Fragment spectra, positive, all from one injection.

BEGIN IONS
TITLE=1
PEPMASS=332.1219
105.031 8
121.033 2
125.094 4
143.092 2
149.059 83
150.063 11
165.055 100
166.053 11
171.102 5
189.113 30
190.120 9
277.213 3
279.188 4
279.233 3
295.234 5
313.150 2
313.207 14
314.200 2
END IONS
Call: Tentative composition C18H19O6+. The selected precursor is its M+1 isotope peak. (p = 0.67). Eluted at 4.7 min.

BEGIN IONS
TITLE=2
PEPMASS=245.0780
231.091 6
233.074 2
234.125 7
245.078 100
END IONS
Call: The ion is C12H14NaO4+. This ion alone may not settle the call. Eluted at 4.7 min.

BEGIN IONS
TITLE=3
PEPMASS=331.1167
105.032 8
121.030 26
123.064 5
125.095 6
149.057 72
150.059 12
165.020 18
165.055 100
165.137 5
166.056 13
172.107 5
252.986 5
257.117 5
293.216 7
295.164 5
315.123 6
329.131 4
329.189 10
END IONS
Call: Likely formula C18H18O6 ([M+H]+, ion C18H19O6+). A better scan would help confirm this. (p = 0.71). Eluted at 4.6 min.
Peak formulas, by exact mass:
257.117: C16H17O3+ loss of C2H2O3
165.055: C9H9O3+
165.020: C8H5O4+
125.095: C8H13O+
123.064: C4H11O4+
121.030: C7H5O2+

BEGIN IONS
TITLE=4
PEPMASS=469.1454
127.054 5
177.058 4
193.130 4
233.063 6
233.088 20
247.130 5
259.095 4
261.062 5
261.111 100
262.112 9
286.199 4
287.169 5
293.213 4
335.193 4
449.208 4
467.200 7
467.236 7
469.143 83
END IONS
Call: Tentative composition C23H26NaO9+. This ion alone may not settle the call. (p = 0.72). Eluted at 4.6 min.
Peak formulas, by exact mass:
469.143: C23H26NaO9+ (precursor)
261.062: C10H13O8+
127.054: C10H7+

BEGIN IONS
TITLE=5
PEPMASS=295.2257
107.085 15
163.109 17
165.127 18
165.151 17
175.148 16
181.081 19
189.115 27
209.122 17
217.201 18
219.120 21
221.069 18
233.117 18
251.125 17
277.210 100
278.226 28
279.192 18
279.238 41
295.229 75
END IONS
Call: The ion is C18H31O3+. A better scan would help confirm this. Much of the strong signal is not assigned to this ion. Eluted at 4.7 min.

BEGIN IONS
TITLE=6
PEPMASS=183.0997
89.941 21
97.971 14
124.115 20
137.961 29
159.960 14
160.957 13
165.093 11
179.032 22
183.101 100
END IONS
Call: Tentative composition C10H15O3+. A better scan would help confirm this. Much of the strong signal is not assigned to this ion. Eluted at 4.7 min.

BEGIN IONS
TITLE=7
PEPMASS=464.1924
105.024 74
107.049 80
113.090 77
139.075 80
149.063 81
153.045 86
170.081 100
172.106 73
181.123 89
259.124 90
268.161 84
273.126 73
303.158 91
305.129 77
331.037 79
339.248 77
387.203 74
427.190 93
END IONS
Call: Tentative composition C23H30NO9+. A better scan would help confirm this. Eluted at 4.6 min.

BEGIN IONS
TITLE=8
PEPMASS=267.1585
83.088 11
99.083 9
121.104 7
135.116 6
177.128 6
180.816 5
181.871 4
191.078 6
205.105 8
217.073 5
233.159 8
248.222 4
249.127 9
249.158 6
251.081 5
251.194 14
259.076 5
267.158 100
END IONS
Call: Tentative composition C15H23O4+. A better scan would help confirm this. Eluted at 4.6 min.

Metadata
Species: Homo sapiens
Acquired on: maXis
Study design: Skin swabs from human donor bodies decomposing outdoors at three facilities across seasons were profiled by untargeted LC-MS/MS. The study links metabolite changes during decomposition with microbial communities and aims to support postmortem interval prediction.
Preparation in this study: Swabs extracted with 80% methanol containing sulfamethazine, sonicated, incubated, lyophilised; reverse-phase C18 LC-MS/MS on a maXis II QTOF, positive electrospray.
Method: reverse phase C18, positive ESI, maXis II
Treatment: decomposition of donor body outdoors
Clinical group: deceased
Extract: 80% methanol
Material: skin swab
Dataset: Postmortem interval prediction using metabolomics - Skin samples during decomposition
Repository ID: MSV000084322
